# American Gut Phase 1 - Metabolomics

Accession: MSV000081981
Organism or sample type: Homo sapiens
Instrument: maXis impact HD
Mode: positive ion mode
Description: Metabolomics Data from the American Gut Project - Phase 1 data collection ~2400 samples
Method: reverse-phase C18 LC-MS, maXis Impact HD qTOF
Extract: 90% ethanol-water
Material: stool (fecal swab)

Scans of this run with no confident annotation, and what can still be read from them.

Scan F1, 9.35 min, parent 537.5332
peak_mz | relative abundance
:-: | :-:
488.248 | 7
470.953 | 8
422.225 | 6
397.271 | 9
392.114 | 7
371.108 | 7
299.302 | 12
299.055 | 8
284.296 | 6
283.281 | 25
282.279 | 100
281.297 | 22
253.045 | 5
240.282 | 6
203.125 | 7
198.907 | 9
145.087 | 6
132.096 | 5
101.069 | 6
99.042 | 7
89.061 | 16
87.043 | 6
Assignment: Ion formula probably C34H69N2O2+. Confidence 0.58.
Annotated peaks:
284.296 = C18H38NO+
282.279 = C18H36NO+
Candidates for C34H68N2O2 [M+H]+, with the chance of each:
N-[2-(hexadecanoylamino)ethyl]hexadecanamide, CCCCCCCCCCCCCCCC(=O)NCCNC(=O)CCCCCCCCCCCCCCC, p=20%
something else, p=80%

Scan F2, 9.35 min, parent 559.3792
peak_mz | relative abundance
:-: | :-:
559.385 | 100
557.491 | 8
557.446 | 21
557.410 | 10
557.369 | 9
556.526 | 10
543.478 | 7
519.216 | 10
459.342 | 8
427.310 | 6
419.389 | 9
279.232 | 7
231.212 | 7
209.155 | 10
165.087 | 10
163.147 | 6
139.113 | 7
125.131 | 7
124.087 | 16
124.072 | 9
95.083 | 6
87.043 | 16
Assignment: Low-mass fragments fit 163.147 C12H19+, 87.043 C4H7O2+.

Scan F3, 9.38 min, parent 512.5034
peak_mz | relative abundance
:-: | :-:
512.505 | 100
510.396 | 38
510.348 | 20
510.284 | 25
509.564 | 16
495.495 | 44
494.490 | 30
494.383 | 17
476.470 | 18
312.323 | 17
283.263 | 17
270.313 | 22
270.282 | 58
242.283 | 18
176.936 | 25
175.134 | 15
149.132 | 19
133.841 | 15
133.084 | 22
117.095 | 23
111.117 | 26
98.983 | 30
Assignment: Ion formula probably C32H66NO3+. Some main peaks are unassigned, so the spectrum may be mixed.

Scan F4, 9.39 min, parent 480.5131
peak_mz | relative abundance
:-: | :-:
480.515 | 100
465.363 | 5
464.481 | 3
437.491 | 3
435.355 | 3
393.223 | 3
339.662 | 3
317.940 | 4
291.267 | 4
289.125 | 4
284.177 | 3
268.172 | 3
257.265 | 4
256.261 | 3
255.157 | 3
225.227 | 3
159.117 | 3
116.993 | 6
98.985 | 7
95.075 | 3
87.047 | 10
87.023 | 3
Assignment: Ion formula probably C32H66NO+. A better scan would help confirm this.

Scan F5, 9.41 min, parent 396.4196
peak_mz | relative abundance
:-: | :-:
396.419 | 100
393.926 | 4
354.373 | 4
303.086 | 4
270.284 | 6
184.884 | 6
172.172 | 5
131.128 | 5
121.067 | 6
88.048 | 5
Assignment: Ion formula probably C26H54NO+. A better scan would help confirm this.

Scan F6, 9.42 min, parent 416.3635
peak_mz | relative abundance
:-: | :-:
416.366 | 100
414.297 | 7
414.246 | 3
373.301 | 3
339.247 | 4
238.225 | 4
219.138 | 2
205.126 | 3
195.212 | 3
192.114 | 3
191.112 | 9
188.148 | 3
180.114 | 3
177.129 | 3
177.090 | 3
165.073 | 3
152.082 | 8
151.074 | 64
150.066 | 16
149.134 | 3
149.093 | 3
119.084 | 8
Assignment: Ranked ion formulas (unconfirmed): C26H46N3O+ (38% of fragment height).

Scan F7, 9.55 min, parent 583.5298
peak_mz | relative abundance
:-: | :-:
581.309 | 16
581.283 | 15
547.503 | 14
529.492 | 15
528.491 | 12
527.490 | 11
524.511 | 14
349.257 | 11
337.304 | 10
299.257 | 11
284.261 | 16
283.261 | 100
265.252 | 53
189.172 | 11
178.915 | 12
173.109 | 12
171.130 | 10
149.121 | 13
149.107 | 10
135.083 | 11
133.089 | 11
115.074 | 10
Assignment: Ion formula probably C36H71O5+.

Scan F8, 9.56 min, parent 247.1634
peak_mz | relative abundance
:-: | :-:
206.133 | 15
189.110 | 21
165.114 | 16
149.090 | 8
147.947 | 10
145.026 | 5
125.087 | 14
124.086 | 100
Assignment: Ion formula probably C11H23N2O4+. A better scan would help confirm this. Some main peaks are unassigned, so the spectrum may be mixed.

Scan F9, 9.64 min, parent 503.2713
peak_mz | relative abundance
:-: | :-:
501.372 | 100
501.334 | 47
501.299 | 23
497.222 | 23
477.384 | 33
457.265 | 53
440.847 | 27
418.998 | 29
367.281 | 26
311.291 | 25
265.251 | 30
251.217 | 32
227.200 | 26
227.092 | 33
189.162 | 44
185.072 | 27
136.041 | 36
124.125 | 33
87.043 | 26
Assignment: Mass differences fit CH2O2 to 457.265. Low-mass fragments fit 87.043 C4H7O2+.

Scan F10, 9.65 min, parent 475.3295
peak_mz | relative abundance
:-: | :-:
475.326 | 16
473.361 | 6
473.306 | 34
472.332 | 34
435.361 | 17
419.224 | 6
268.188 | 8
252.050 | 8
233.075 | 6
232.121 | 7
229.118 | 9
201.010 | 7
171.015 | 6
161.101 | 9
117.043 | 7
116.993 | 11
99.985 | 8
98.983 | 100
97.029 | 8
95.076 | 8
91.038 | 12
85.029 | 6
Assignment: Low-mass fragments fit 91.038 C3H7O3+, 85.029 C4H5O2+.

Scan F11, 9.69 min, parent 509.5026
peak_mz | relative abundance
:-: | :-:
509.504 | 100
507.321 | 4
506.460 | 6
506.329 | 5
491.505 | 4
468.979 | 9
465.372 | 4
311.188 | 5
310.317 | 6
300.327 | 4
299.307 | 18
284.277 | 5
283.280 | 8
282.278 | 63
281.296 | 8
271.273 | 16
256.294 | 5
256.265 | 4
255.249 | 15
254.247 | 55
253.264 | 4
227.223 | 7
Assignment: [M+H]+ of C32H64N2O2; a weak lead is N-[2-(tetradecanoylamino)ethyl]hexadecanamide, CCCCCCCCCCCCCCCC(=O)NCCNC(=O)CCCCCCCCCCCCC or something close to it. Confidence 0.69.
Annotated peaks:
509.504 = precursor
300.327 = C19H42NO+
299.307 = C18H39N2O+
282.278 = C18H36NO+
281.296 = C18H37N2+
271.273 = C16H35N2O+
254.247 = C16H32NO+
253.264 = C16H33N2+
Candidates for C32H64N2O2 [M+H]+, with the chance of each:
N-[2-(tetradecanoylamino)ethyl]hexadecanamide, CCCCCCCCCCCCCCCC(=O)NCCNC(=O)CCCCCCCCCCCCC, p=69%
something else, p=31%

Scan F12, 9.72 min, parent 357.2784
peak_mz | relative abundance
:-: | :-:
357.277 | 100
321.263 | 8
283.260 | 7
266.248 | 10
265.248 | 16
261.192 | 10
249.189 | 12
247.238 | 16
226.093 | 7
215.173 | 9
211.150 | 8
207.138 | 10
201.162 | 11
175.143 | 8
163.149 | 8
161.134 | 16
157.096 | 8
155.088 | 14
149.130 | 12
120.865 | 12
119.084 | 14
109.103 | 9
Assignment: Ion formula probably C24H37O2+. A better scan would help confirm this.

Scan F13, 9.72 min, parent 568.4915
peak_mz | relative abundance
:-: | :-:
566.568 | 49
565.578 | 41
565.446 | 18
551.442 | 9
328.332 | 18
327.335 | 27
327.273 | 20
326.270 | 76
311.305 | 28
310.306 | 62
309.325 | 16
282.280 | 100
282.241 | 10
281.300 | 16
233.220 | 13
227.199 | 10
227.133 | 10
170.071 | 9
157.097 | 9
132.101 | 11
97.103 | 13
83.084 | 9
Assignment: Ion formula probably C34H66NO5+. A better scan would help confirm this.

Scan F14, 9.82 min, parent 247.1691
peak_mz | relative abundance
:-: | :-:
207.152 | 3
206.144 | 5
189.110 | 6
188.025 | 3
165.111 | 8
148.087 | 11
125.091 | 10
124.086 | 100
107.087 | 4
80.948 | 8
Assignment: Ion formula C16H23O2+; adduct and structure open. A better scan would help confirm this. Some main peaks are unassigned, so the spectrum may be mixed.

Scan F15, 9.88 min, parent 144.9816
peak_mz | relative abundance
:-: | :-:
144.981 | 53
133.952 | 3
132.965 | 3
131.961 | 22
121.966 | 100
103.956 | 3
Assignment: Likely formula C2H6ClO3P ([M+H]+, ion C2H7ClO3P+). Some main peaks are unassigned, so the spectrum may be mixed.

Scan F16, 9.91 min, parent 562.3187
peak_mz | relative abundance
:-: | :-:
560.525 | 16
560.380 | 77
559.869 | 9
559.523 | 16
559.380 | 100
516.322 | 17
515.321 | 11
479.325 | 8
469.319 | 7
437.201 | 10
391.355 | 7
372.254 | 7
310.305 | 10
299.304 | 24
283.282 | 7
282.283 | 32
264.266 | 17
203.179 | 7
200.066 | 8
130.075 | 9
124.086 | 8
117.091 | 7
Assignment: Low-mass fragments fit 117.091 C6H13O2+.

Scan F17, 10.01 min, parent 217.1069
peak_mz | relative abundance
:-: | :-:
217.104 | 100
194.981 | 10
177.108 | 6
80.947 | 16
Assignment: Reads as inorganic or metal-containing ion. A better scan would help confirm this. Confidence 0.70.

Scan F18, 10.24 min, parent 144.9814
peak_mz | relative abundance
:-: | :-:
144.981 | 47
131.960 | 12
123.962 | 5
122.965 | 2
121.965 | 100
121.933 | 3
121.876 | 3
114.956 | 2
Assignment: Reads as inorganic or metal-containing ion. Confidence 0.80.

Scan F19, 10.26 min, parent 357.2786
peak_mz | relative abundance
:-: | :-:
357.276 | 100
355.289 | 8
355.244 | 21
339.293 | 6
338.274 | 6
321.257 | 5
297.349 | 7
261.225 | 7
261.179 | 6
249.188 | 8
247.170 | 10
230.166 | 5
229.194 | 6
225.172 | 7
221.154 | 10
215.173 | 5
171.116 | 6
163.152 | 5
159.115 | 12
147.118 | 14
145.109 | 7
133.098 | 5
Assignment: Ion formula probably C24H37O2+.

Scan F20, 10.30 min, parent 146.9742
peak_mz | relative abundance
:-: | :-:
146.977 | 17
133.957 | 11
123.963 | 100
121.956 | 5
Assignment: Reads as inorganic or metal-containing ion. Confidence 0.80.

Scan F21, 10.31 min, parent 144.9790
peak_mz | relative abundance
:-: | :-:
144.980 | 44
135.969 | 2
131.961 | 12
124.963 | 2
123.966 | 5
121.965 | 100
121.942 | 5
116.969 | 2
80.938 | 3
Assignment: Reads as inorganic or metal-containing ion. Confidence 0.80.

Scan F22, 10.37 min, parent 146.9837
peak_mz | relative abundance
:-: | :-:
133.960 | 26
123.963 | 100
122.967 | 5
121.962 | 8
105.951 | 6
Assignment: Reads as inorganic or metal-containing ion. Confidence 0.80.

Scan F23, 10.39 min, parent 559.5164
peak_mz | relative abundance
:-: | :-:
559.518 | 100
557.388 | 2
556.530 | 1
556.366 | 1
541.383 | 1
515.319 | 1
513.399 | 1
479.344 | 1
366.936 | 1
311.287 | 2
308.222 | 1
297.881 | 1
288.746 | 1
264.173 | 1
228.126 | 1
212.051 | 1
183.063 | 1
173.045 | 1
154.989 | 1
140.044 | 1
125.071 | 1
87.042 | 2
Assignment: Ion formula probably C34H68N2NaO2+. This ion alone may not settle the call.

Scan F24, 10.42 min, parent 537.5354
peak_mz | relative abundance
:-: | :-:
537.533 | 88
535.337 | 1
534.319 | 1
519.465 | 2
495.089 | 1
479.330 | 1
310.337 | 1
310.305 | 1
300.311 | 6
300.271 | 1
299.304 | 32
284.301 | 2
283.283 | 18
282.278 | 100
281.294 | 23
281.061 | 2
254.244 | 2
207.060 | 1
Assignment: [M+H]+ of C34H68N2O2; a weak lead is N-[2-(hexadecanoylamino)ethyl]hexadecanamide, CCCCCCCCCCCCCCCC(=O)NCCNC(=O)CCCCCCCCCCCCCCC or something close to it. Confidence 0.68.
Annotated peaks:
537.533 = precursor
299.304 = C18H39N2O+
282.278 = C18H36NO+
281.294 = C18H37N2+
Candidates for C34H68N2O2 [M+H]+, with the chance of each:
N-[2-(hexadecanoylamino)ethyl]hexadecanamide, CCCCCCCCCCCCCCCC(=O)NCCNC(=O)CCCCCCCCCCCCCCC, p=68%
something else, p=32%
